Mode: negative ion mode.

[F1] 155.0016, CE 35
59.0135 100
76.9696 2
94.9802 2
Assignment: Best ion formula, uncertain: C3H7O5S-. The call may need more than this one scan. tR 9.4 min.
Structure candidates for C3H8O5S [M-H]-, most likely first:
  LLQ, O=S(=O)(O)CC(O)CO: 0.45
  2,2-dihydroxypropane-1-sulfonic acid, CC(O)(O)CS(=O)(=O)O: 0.03
  something else: 0.52

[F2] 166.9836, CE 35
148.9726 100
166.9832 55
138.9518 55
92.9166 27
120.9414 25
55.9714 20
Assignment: Likely inorganic or metal-containing ion. tR 9.4 min.

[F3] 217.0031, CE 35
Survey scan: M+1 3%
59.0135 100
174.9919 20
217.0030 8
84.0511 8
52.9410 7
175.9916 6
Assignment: Mass differences fit C2H2O to 174.9919. tR 9.4 min.

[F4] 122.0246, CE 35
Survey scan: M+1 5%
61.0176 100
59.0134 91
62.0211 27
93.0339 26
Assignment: Best ion formula, uncertain: C6H4NO2-. A better scan would help confirm this. tR 9.4 min.

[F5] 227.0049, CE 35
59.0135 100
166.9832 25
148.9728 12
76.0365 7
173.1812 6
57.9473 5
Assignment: Not annotated. The spectrum may be mixed. tR 9.4 min.

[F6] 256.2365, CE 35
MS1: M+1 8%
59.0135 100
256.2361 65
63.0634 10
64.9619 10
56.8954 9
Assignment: Composition C16H31O2-; not identified further. What was isolated is the M+1 isotope of that ion. tR 9.4 min.

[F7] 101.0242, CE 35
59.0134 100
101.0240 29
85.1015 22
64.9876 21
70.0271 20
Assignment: Mass differences fit C2H2O to 59.0134. Composition C4H5O3-; not identified further. A better scan would help confirm this. tR 9.4 min.

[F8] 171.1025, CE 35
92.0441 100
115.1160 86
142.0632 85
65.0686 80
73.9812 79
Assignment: Best ion formula, uncertain: C9H15O3-. A better scan would help confirm this. Much of the strong signal is not assigned to this ion. The spectrum may be mixed. tR 9.4 min.

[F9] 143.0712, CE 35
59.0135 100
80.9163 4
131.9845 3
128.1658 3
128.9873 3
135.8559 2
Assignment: Ion C7H11O3-, likely [M-H]- of C7H12O3; structure open. The spectrum may be mixed. tR 9.4 min.

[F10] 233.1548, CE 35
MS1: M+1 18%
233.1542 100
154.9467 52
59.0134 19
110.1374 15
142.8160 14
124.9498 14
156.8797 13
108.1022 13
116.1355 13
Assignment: Composition C15H21O2-; not identified further. A better scan would help confirm this. Much of the strong signal is not assigned to this ion. tR 9.4 min.

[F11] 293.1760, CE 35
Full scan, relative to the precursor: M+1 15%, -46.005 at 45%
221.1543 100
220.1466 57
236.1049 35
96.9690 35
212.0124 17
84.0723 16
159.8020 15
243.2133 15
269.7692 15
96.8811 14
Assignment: Composition C17H25O4-; not identified further. A better scan would help confirm this. tR 9.4 min.

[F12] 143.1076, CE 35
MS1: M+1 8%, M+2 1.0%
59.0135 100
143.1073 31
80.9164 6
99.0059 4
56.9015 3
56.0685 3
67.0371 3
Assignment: Ion C8H15O2-, likely [M-H]- of C8H16O2; structure open. tR 9.4 min.
Structure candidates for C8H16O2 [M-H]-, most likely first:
  octanoate, CCCCCCCC(=O)O: 0.33
  Hexyl acetate, CCCCCCOC(C)=O: 0.04
  something else: 0.63

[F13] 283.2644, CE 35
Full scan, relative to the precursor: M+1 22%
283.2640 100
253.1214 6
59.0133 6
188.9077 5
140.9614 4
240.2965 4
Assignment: Best ion formula, uncertain: C18H35O2-. tR 9.4 min.

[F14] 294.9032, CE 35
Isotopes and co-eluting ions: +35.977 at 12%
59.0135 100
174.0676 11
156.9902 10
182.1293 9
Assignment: Reads as salt cluster ion (C4H6O8ClK2-). A better scan would help confirm this. tR 9.4 min.

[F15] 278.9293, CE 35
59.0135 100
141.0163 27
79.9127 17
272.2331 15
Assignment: Reads as salt cluster ion (C4H6O8ClNaK-). tR 9.4 min.

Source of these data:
Source: Vibrio cholerae
Mass spectrometer: Thermo Fusion Orbitrap
Study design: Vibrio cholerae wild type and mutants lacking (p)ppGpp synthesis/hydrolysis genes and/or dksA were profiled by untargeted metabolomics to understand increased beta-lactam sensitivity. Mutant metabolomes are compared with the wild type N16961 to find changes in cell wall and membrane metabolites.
Material: bacterial cells
Method: hilic neg
Strain: N16961 background
Sample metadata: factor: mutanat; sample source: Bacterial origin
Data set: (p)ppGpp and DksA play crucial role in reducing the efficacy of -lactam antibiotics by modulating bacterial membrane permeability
